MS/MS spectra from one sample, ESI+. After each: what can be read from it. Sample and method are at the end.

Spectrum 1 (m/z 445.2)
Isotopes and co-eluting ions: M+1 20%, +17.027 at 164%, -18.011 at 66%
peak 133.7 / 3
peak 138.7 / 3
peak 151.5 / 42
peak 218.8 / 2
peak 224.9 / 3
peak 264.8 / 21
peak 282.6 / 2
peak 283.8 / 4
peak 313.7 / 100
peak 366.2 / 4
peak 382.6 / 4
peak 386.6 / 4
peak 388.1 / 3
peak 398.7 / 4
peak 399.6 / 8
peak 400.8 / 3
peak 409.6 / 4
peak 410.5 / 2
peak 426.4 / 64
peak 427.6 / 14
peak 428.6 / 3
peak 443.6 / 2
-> Tentative composition C21H33O10+. This spectrum alone may not be enough to confirm it. Eluted at 9.1 min. Energy setting: 35.

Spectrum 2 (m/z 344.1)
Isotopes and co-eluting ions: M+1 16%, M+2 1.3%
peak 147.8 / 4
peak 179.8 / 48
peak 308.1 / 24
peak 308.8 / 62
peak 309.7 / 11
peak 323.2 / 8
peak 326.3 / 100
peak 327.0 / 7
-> Tentative composition C15H22NO8+. This spectrum alone may not be enough to confirm it. Eluted at 9.1 min. Energy setting: 35.

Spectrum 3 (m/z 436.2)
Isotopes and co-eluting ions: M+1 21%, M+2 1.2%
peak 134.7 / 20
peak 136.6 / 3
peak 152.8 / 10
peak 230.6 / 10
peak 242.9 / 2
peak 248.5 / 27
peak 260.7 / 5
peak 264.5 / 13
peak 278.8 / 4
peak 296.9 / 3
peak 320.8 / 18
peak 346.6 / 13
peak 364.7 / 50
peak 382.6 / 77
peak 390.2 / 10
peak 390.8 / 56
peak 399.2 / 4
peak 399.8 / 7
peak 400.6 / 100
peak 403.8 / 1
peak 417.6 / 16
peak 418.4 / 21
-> Tentative composition C19H34NO10+. This spectrum alone may not be enough to confirm it. Eluted at 18.0 min. Energy setting: 35.

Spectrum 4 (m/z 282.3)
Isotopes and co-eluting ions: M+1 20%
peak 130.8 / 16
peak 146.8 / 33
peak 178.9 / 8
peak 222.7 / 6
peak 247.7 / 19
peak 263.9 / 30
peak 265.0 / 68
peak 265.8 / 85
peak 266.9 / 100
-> Tentative composition C18H36NO+. This spectrum alone may not be enough to confirm it. Eluted at 61.5 min. Energy setting: 35.

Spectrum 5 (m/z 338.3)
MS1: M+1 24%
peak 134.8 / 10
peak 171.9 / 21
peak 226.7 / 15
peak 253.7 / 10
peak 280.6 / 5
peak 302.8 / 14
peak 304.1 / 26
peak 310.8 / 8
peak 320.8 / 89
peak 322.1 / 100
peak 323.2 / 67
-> Tentative composition C22H44NO+. This spectrum alone may not be enough to confirm it. Eluted at 74.1 min. Energy setting: 35.

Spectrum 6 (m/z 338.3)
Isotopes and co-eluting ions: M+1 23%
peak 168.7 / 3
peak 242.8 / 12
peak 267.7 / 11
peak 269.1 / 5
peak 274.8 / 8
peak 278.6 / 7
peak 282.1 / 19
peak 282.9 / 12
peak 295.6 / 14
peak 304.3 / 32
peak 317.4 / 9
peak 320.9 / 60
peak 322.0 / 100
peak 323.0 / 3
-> Tentative composition C22H44NO+. This spectrum alone may not be enough to confirm it. Eluted at 74.6 min. Energy setting: 35.

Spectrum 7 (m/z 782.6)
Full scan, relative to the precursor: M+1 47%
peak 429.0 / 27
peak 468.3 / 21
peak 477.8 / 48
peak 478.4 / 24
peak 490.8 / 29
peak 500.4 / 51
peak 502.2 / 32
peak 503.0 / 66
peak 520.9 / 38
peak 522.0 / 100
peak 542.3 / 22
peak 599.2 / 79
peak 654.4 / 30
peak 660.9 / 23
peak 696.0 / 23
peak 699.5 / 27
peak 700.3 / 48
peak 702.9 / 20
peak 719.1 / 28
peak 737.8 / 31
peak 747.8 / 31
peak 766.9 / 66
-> Tentative composition C44H81NO8P+. This spectrum alone may not be enough to confirm it. Eluted at 78.2 min. Energy setting: 35.

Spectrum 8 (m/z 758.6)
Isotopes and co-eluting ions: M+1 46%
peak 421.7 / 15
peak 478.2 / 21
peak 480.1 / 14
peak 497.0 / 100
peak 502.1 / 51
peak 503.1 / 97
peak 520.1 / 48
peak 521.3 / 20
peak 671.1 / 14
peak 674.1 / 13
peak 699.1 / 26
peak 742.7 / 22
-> Tentative composition C42H81NO8P+. This spectrum alone may not be enough to confirm it. Eluted at 81.6 min. Energy setting: 35.

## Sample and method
Organism listed for the study: Solanum lycopersicum
Instrument: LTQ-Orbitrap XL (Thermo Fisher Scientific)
Sample metadata: dev stage: stage 4 fruit; tissue: fruit; ecotype: Micro-Tom
Data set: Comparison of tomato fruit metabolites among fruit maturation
